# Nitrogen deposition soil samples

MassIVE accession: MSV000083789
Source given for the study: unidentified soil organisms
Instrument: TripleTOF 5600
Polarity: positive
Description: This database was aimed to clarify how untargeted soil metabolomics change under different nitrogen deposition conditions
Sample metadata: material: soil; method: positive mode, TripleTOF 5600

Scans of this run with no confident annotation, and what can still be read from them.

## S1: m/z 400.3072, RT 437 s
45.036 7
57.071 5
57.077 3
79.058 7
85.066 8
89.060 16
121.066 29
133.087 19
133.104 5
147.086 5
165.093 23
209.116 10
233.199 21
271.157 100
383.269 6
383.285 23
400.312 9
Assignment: Composition C22H42NO5+; not identified further. A better scan would help confirm this. Some main peaks are unassigned, so the spectrum may be mixed.

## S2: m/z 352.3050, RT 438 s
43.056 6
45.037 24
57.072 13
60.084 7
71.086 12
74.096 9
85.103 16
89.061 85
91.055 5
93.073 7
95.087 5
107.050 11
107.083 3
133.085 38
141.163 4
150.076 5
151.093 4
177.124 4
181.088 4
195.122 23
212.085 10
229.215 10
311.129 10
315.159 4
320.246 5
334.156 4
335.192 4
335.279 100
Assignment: [M+NH4]+ of C18H38O5; a weak lead is 2-[2-[2-(2-decoxyethoxy)ethoxy]ethoxy]ethanol, CCCCCCCCCCOCCOCCOCCOCCO or something close to it. Class: Organooxygen compounds.
Fragment ions: 335.279: C18H39O5+ (NH3 lost) | 195.122: C8H19O5+ | 150.076: C5H12NO4+ | 107.050: C7H7O+ | 95.087: C7H11+ | 91.055: C7H7+ | 85.103: C6H13+ | 71.086: C5H11+
Ranked candidates for C18H38O5 [M+NH4]+: 2-[2-[2-(2-decoxyethoxy)ethoxy]ethoxy]ethanol, CCCCCCCCCCOCCOCCOCCOCCO 0.60 | 2-[2-[2-[2-(8-methylnonoxy)ethoxy]ethoxy]ethoxy]ethanol, CC(C)CCCCCCCOCCOCCOCCOCCO 0.03 | not listed 0.37

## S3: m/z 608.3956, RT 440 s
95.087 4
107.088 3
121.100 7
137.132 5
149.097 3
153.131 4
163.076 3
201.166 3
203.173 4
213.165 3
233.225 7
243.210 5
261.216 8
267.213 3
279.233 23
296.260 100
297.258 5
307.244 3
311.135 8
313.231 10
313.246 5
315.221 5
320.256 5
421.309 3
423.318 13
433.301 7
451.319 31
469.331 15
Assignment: Ion formula probably C37H54NO6+.
Fragment ions: 469.331: C30H45O4+ | 451.319: C30H43O3+ | 297.258: C22H33+ | 296.260: C18H34NO2+ | 279.233: C18H31O2+ | 243.210: C18H27+ | 233.225: C17H29+ | 137.132: C10H17+ | 121.100: C9H13+

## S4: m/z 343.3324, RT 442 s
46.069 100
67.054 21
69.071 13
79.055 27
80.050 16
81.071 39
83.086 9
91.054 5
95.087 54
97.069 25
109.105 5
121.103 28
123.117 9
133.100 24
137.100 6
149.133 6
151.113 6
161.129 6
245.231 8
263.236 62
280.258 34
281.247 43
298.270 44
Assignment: Ion formula probably C20H43N2O2+. This ion alone may not settle the call. Some main peaks are unassigned, so the spectrum may be mixed.

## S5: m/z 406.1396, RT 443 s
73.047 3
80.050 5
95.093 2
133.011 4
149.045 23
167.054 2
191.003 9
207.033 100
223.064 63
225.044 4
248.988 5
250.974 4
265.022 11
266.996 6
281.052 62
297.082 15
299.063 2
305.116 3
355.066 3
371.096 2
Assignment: Reads as siloxane background ion.

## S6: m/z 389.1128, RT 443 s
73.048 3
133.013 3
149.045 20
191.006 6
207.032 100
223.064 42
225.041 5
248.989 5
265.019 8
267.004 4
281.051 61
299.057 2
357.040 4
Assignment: Reads as siloxane background ion.

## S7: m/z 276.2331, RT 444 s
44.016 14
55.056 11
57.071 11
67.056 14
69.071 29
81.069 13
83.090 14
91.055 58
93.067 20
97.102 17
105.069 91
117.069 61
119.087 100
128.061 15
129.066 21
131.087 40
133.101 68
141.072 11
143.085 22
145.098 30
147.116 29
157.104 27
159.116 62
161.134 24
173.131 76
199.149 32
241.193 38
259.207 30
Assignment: Composition C18H30NO+; not identified further.
Fragment ions: 259.207: C18H27O+ (NH3 lost) | 199.149: C15H19+ (C3H11NO lost) | 173.131: C13H17+ | 159.116: C12H15+ | 147.116: C11H15+ | 143.085: C11H11+ | 133.101: C10H13+ | 131.087: C10H11+ | 117.069: C9H9+ | 105.069: C8H9+ | 97.102: C7H13+ | 91.055: C7H7+ | 81.069: C6H9+ | 69.071: C5H9+ | 67.056: C5H7+ | 57.071: C4H9+

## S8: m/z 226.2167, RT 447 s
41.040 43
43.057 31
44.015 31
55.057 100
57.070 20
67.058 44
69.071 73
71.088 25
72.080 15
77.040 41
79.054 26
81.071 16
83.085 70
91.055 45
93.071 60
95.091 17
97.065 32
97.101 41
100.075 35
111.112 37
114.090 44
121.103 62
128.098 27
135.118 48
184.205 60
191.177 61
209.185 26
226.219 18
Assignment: Fragments with one fitting formula: 97.101 C7H13+, 83.085 C6H11+, 81.071 C6H9+, 72.080 C4H10N+, 69.071 C5H9+, 57.070 C4H9+, 41.040 C3H5+.

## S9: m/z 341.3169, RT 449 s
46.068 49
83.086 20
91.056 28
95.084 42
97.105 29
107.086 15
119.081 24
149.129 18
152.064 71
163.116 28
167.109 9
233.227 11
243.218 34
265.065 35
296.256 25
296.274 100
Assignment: Ion formula probably C20H41N2O2+. A better scan would help confirm this.

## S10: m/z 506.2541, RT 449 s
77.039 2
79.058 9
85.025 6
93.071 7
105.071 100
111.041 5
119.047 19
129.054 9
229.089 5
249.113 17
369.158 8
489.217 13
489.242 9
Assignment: Ion formula probably C30H36NO6+.
Fragment ions: 249.113: C14H17O4+ | 129.054: C6H9O3+ | 105.071: C8H9+ | 93.071: C7H9+

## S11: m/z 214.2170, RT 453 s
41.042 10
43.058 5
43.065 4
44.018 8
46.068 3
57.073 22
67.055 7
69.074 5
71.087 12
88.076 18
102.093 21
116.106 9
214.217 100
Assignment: Composition C13H28NO+; not identified further. A better scan would help confirm this.

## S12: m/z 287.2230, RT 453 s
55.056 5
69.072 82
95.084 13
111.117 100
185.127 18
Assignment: [M+H]+ of C16H30O4, probably 2,2,4-Trimethyl-1,3-pentadienol diisobutyrate, CC(C)C(=O)OCC(C)(C)C(OC(=O)C(C)C)C(C)C.

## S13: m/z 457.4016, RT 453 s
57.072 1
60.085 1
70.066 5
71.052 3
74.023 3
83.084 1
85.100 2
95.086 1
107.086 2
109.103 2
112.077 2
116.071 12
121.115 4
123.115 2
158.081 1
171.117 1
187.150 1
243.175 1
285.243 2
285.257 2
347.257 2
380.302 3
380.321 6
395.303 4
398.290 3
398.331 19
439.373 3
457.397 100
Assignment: Composition C26H53N2O4+; not identified further. A better scan would help confirm this.

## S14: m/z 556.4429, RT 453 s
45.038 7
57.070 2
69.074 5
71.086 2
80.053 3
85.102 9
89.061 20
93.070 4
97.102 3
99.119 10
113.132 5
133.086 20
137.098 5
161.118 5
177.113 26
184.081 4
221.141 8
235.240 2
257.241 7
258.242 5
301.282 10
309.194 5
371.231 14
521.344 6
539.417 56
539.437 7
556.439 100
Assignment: [M+NH4]+ of C28H58O9; a weak lead is Octaethylene glycol monododecyl ether, CCCCCCCCCCCCOCCOCCOCCOCCOCCOCCOCCOCCO or something close to it. Class: Organooxygen compounds.
Fragment ions: 556.439: C28H62NO9+ precursor | 539.417: C28H59O9+ (NH3 lost) | 371.231: C16H35O9+ | 258.242: C15H32NO2+ | 184.081: C5H14NO6+ | 177.113: C8H17O4+ | 161.118: C8H17O3+ | 133.086: C6H13O3+ | 113.132: C8H17+ | 97.102: C7H13+ | 93.070: C7H9+ | 89.061: C4H9O2+ | 85.102: C6H13+
Ranked candidates for C28H58O9 [M+NH4]+: Octaethylene glycol monododecyl ether, CCCCCCCCCCCCOCCOCCOCCOCCOCCOCCOCCOCCO 0.58 | not listed 0.42

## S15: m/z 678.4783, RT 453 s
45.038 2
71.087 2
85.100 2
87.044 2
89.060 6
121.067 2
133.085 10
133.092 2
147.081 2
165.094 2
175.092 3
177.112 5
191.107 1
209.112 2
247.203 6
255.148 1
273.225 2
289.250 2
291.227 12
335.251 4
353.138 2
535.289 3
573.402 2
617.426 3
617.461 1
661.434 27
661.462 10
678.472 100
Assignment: C35H68NO11+; most likely C35H64O11 as [M+NH4]+. No structure assigned.

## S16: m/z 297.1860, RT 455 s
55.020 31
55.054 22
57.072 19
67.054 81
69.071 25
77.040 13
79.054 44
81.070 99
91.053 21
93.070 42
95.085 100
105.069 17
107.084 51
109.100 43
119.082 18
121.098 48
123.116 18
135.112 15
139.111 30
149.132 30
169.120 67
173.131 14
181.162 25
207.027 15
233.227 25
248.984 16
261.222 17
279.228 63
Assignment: Formula candidates: C20H25O2+ (61% of fragment height). Under C20H25O2+: fragments: 149.132 C11H17+, 139.111 C9H15O+, 123.116 C9H15+, 107.084 C8H11+, 105.069 C8H9+, 95.085 C7H11+, 93.070 C7H9+, 91.053 C7H7+, 81.070 C6H9+, 79.054 C6H7+, 69.071 C5H9+, 67.054 C5H7+, 55.054 C4H7+.

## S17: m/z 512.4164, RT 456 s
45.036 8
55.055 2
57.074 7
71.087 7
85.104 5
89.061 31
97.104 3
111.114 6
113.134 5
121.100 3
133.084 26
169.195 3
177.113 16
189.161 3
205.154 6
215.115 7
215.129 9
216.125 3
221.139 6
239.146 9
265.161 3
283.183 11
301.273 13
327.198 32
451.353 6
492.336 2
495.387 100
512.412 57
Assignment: C26H58NO8+; most likely C26H54O8 as [M+NH4]+. No structure assigned. A better scan would help confirm this.
Fragment ions: 512.412: C26H58NO8+ precursor | 495.387: C26H55O8+ (NH3 lost) | 221.139: C10H21O5+ | 215.129: C11H19O4+ | 177.113: C8H17O4+ | 89.061: C4H9O2+ | 71.087: C5H11+
Ranked candidates for C26H54O8 [M+NH4]+: Dodecylheptaglycol, CCCCCCCCCCCCOCCOCCOCCOCCOCCOCCOCCO 0.34 | not listed 0.66

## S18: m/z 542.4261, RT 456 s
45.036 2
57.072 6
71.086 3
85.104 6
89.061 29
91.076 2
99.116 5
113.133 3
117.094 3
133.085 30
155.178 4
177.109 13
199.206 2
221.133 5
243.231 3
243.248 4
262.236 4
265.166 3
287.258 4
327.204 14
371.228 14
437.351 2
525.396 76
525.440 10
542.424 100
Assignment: Ion formula probably C27H60NO9+. A better scan would help confirm this.
Fragment ions: 542.424: C27H60NO9+ precursor | 525.396: C27H57O9+ (NH3 lost) | 371.228: C16H35O9+ | 327.204: C14H31O8+ | 287.258: C17H35O3+ | 265.166: C12H25O6+ | 262.236: C14H32NO3+ | 221.133: C17H17+ | 155.178: C11H23+ | 133.085: C6H13O3+ | 99.116: C7H15+ | 89.061: C4H9O2+
Ranked candidates for C27H56O9 [M+NH4]+: CCCCCCCCCCCOCCOCCOCCOCCOCCOCCOCCOCCO 0.22 | not listed 0.78

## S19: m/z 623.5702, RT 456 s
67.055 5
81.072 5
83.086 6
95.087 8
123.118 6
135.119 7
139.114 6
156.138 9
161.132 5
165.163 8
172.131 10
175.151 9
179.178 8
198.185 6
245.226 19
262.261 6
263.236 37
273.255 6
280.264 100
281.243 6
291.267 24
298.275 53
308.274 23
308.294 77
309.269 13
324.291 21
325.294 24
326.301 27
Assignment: Fragments with one fitting formula: 123.118 C9H15+, 95.087 C7H11+, 83.086 C6H11+, 67.055 C5H7+.
